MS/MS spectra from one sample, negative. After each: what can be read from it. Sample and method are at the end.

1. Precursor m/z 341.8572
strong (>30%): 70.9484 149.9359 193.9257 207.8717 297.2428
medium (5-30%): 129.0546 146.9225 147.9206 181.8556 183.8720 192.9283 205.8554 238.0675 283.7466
Reads as inorganic or metal-containing ion. Eluted at 143 s. Energy setting: 21.5.

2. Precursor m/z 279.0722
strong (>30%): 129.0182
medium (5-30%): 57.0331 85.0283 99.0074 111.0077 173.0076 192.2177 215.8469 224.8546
The ion is C10H15O9-. Eluted at 143 s. Energy setting: 21.5.

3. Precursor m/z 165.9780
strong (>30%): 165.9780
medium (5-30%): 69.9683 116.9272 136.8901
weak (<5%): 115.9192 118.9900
Reads as inorganic or metal-containing ion. Eluted at 143 s. Energy setting: 21.5.

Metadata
Organism: Solanum lycopersicum
Acquired on: Thermo Q Exactive Plus Orbitrap
This injection: treatment: hypoxia (48 h waterlogging); strain: Moneymaker; material: roots; method: C30 reversed phase, negative mode; extract: isopropanol/chloroform/methanol lipid extraction; chromatography: Reversed phase; Thermo Accucore C30 (150 x 2.1mm,2.6um)
Title: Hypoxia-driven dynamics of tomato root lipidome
